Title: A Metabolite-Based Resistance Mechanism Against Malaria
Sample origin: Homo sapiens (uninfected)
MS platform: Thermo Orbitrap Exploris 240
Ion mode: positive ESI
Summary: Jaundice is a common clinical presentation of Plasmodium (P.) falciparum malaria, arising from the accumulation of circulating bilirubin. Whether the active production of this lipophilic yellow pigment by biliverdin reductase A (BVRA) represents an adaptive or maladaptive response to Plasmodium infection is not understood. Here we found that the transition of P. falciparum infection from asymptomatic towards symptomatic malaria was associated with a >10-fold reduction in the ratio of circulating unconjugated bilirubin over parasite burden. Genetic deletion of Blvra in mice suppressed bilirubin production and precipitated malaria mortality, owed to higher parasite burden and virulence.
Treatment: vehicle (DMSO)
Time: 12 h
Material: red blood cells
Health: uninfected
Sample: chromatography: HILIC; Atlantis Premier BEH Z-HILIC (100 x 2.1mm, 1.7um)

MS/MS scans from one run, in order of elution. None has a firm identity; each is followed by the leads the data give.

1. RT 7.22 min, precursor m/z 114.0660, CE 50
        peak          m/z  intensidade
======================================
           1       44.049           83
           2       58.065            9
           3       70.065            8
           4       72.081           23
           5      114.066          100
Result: Likely Creatinine, CN1CC(=O)NC1=N (C4H7N3O, [M+H]+). Likely class: Carboxylic acids and derivatives.
Chance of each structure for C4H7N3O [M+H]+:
  Creatinine, CN1CC(=O)NC1=N 86%
  not listed 14%
Peak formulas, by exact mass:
  m/z 114.066 C4H8N3O+ precursor
  m/z 58.065 C3H8N+ loss of CN2O
  m/z 44.049 C2H6N+ loss of C2H2N2O

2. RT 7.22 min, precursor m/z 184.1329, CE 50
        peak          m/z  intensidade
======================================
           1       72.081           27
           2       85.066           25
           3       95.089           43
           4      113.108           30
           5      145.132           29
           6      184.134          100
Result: Likely formula C10H17NO2 ([M+H]+, ion C10H18NO2+). Much of the strong signal is not assigned to this ion. The spectrum may be mixed.

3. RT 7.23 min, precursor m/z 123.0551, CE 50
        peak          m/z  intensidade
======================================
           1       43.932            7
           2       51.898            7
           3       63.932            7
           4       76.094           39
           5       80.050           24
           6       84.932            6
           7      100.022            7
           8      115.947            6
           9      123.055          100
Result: Ion formula C6H7N2O+; adduct and structure open. A better scan would help confirm this.

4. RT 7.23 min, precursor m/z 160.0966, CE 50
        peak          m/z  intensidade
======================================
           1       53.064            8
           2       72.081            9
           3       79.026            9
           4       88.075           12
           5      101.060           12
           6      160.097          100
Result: Likely formula C7H13NO3 ([M+H]+, ion C7H14NO3+).
Peak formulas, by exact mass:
  m/z 160.097 C7H14NO3+ precursor
  m/z 101.060 C5H9O2+ loss of C2H5NO
  m/z 88.075 C4H10NO+ loss of C3H4O2
  m/z 72.081 C4H10N+ loss of C3H4O3

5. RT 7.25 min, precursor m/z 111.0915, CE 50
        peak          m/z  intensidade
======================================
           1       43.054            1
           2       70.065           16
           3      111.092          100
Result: Ion formula C6H11N2+; adduct and structure open. A better scan would help confirm this.
Peak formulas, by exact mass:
  m/z 111.092 C6H11N2+ precursor
  m/z 70.065 C4H8N+ loss of C2H3N
  m/z 43.054 C3H7+ loss of C3H4N2

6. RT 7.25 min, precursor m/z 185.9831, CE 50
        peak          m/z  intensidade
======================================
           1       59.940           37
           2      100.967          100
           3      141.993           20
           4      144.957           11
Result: Likely inorganic or metal-containing ion.

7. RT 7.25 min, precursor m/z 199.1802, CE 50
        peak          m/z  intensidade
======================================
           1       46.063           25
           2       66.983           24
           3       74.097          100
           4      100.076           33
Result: Likely formula C11H22N2O ([M+H]+, ion C11H23N2O+). Likely class: Organic carbonic acids and derivatives.
Chance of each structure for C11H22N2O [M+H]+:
  3-cyclohexyl-1,1-diethylurea, CCN(CC)C(=O)NC1CCCCC1 37%
  not listed 63%
Peak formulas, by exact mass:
  m/z 100.076 C5H10NO+ loss of C6H13N
  m/z 74.097 C4H12N+ loss of C7H11NO

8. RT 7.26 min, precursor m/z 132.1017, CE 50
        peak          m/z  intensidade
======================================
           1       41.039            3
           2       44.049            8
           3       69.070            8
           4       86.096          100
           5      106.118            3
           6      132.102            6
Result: [M+H]+ of C6H13NO2; probably Leucine, CC(C)CC(N)C(=O)O or a near isomer. Likely class: Carboxylic acids and derivatives.
Chance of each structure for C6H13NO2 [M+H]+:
  Leucine, CC(C)CC(N)C(=O)O 82%
  not listed 18%
Peak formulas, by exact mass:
  m/z 132.102 C6H14NO2+ precursor
  m/z 86.096 C5H12N+ loss of CH2O2
  m/z 69.070 C5H9+ loss of CH5NO2
  m/z 44.049 C2H6N+ loss of C4H8O2

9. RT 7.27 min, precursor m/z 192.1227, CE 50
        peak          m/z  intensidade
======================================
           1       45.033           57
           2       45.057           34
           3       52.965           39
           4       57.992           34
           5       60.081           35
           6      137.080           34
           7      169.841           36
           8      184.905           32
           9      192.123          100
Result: Likely formula C8H17NO4 ([M+H]+, ion C8H18NO4+).
Peak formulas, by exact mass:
  m/z 192.123 C8H18NO4+ precursor
  m/z 137.080 C5H13O4+ loss of C3H5N
  m/z 60.081 C3H10N+ loss of C5H8O4
  m/z 57.992 CNO2+ loss of C7H18O2
  m/z 45.033 C2H5O+ loss of C6H13NO3

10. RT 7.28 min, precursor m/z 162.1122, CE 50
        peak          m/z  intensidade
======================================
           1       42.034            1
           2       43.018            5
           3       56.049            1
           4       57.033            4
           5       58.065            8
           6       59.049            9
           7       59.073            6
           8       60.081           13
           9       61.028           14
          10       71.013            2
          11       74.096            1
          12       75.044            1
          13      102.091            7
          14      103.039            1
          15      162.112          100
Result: Tentatively (2-hydroxy-3-methoxy-3-oxopropyl)-trimethylazanium, COC(=O)C(O)C[N+](C)(C)C (C7H16NO3, [M]+). Likely class: Organonitrogen compounds.
Chance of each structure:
  (2-hydroxy-3-methoxy-3-oxopropyl)-trimethylazanium, COC(=O)C(O)C[N+](C)(C)C as [M]+ 56%
  (2-carboxy-2-methoxyethyl)-trimethylazanium, COC(C[N+](C)(C)C)C(=O)[O-] as [M]+ 19%
  Carnitine, C[N+](C)(C)CC(O)CC(=O)O as [M]+ 5%
  not listed 20%
Peak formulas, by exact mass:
  m/z 162.112 C7H16NO3+ precursor
  m/z 103.039 C4H7O3+ loss of C3H9N
  m/z 102.091 C5H12NO+ loss of C2H4O2
  m/z 75.044 C3H7O2+ loss of C4H9NO
  m/z 74.096 C4H12N+ loss of C3H4O3
  m/z 71.013 C3H3O2+ loss of C4H13NO
  m/z 61.028 C2H5O2+ loss of C5H11NO
  m/z 60.081 C3H10N+ loss of C4H6O3
  m/z 59.049 C3H7O+ loss of C4H9NO2
  m/z 58.065 C3H8N+ loss of C4H8O3
  m/z 57.033 C3H5O+ loss of C4H11NO2
  m/z 56.049 C3H6N+ loss of C4H10O3
  m/z 43.018 C2H3O+ loss of C5H13NO2
  m/z 42.034 C2H4N+ loss of C5H12O3

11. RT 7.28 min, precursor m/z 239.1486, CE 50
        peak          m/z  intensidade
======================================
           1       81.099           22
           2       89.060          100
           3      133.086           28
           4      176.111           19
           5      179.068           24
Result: Tentatively pentaethylene glycol, OCCOCCOCCOCCOCCO (C10H22O6, [M+H]+).
Chance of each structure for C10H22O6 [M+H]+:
  pentaethylene glycol, OCCOCCOCCOCCOCCO 59%
  not listed 41%
Peak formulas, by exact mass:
  m/z 133.086 C6H13O3+ loss of C4H10O3
  m/z 89.060 C4H9O2+ loss of C6H14O4

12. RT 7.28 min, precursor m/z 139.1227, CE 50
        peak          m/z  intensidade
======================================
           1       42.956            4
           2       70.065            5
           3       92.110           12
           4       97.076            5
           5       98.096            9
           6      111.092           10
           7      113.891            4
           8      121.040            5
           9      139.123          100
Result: Ion formula C8H15N2+; adduct and structure open.
Peak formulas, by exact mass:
  m/z 139.123 C8H15N2+ precursor
  m/z 111.092 C6H11N2+ loss of C2H4
  m/z 98.096 C6H12N+ loss of C2H3N
  m/z 97.076 C5H9N2+ loss of C3H6
  m/z 70.065 C4H8N+ loss of C4H7N

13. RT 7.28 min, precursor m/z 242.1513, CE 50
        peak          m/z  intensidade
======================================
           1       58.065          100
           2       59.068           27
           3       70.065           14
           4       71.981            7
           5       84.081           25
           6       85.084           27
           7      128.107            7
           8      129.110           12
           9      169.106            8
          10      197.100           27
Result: Formula: undetermined. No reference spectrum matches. The spectrum may be mixed.

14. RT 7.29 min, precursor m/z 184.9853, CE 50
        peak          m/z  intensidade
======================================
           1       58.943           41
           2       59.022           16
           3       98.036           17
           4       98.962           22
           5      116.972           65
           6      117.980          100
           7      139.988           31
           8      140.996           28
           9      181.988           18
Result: Likely inorganic or metal-containing ion.

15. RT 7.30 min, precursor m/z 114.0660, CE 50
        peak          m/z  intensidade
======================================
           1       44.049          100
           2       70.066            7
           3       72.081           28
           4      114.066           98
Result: Likely Creatinine, CN1CC(=O)NC1=N (C4H7N3O, [M+H]+). Likely class: Carboxylic acids and derivatives.
Chance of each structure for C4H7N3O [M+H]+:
  Creatinine, CN1CC(=O)NC1=N 86%
  not listed 14%
Peak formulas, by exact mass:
  m/z 114.066 C4H8N3O+ precursor
  m/z 44.049 C2H6N+ loss of C2H2N2O
